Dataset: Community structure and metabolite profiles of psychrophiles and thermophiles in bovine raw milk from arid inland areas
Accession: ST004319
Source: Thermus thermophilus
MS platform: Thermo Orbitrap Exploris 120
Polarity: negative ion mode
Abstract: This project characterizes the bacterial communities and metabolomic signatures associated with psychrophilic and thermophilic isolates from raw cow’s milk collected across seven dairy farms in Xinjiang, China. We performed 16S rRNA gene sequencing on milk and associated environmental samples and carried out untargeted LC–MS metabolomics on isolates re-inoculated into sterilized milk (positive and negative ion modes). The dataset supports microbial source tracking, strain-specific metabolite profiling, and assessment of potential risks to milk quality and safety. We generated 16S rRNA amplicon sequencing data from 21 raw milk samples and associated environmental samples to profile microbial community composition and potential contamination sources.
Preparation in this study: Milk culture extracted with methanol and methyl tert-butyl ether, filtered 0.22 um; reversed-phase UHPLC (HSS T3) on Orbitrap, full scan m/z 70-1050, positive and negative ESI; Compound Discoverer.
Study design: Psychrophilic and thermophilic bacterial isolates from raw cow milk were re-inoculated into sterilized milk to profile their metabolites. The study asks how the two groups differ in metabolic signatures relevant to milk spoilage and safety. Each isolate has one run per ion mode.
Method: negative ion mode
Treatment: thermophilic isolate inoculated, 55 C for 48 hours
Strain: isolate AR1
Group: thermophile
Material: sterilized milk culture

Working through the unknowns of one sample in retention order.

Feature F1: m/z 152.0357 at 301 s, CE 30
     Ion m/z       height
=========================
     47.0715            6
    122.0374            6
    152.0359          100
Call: The ion is C7H6NO3-. A better scan would help confirm this.

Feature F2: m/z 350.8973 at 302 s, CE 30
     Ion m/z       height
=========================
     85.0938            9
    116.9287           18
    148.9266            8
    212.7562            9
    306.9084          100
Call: Best ion formula, uncertain: C13H5Cl4O3-. What was isolated is the M+2 isotope of that ion.

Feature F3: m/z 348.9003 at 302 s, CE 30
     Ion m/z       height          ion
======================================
     57.9024           10
     74.2449           10
    106.5496           10
    114.7074           10
    118.9383           10
    133.3464           11
    192.4224           12
    304.9111          100 C12H5Cl4O- (CO2 lost)
Call: C13H5Cl4O3-; most likely C13H6Cl4O3 as [M-H]-. No structure assigned.
Possible structures for C13H6Cl4O3 [M-H]- (probability): 4,5-dichloro-2-(3,4-dichlorophenoxy)benzoic acid, O=C(O)c1cc(Cl)c(Cl)cc1Oc1ccc(Cl)c(Cl)c1, p=0.28 | other, p=0.72

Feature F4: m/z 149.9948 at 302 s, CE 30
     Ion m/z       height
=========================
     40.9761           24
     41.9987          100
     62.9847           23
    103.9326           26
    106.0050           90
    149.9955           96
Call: Best ion formula, uncertain: C5N3O3-.

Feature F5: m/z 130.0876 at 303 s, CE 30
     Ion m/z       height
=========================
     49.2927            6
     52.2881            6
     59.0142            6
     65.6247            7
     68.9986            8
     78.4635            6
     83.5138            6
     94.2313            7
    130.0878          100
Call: The ion is C6H12NO2-. A better scan would help confirm this.

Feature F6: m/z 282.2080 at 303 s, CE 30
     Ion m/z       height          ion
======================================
     74.0250          100   C2H4NO2-
    122.9815            4
    238.2194            6
    282.2090           28 C16H28NO3- (precursor)
Call: A weak lead: FA 14:1 amide of glycine, C16H29NO3, [M-H]-.

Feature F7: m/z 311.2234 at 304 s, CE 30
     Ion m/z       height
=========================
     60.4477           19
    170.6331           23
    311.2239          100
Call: The ion is C18H31O4-. A better scan would help confirm this.

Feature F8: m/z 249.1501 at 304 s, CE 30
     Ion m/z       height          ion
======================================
     93.6583            5
    100.6788            5
    103.0409            4    C4H7O3-
    205.1613            6 C14H21O- (CO2 lost)
    249.1504          100 C15H21O3- (precursor)
Call: The ion is C15H21O3-. A better scan would help confirm this.
Possible structures for C15H22O3 [M-H]- (probability): 3,5-Di-Tert-Butyl-4-Hydroxybenzoic Acid, CC(C)(C)c1cc(C(=O)O)cc(C(C)(C)C)c1O, p=0.14 | other, p=0.86

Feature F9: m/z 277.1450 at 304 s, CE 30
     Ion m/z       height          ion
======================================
     79.9651            5
    121.0298          100    C7H5O2-
    198.8273            4
    270.2628            5
    277.1472           15 C16H21O4- (precursor)
Call: C16H21O4-; most likely C16H22O4 as [M-H]-. No structure assigned. Likely class: Benzene and substituted derivatives.

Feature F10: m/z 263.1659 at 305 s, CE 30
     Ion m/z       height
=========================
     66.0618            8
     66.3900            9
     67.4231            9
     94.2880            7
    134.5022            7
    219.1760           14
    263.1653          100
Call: The ion is C16H23O3-. A better scan would help confirm this.

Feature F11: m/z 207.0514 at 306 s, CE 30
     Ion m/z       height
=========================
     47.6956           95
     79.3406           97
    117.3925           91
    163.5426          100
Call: The ion is C7H11O7-. A better scan would help confirm this. Some main peaks are unassigned, so the spectrum may be mixed.

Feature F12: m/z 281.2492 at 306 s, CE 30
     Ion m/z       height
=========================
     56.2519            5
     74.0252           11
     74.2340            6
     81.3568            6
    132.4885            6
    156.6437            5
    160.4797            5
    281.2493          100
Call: The ion is C18H33O2-. A better scan would help confirm this.

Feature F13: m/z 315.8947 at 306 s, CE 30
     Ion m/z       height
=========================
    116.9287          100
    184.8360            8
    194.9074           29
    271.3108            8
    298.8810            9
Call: Likely inorganic or metal-containing ion. A better scan would help confirm this.

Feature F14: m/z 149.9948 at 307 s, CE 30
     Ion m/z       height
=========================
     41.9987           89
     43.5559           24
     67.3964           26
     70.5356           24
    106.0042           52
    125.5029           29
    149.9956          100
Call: C5N3O3-; most likely C5HN3O3 as [M-H]-. No structure assigned.

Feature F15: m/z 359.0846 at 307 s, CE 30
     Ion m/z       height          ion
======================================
    199.1699           30
    226.9869          100   C5H7O8S-
    269.0341           76 C8H13O8S- (C4H10S lost)
    294.1382           16
    319.0153           17
Call: Best ion formula, uncertain: C12H23O8S2-.
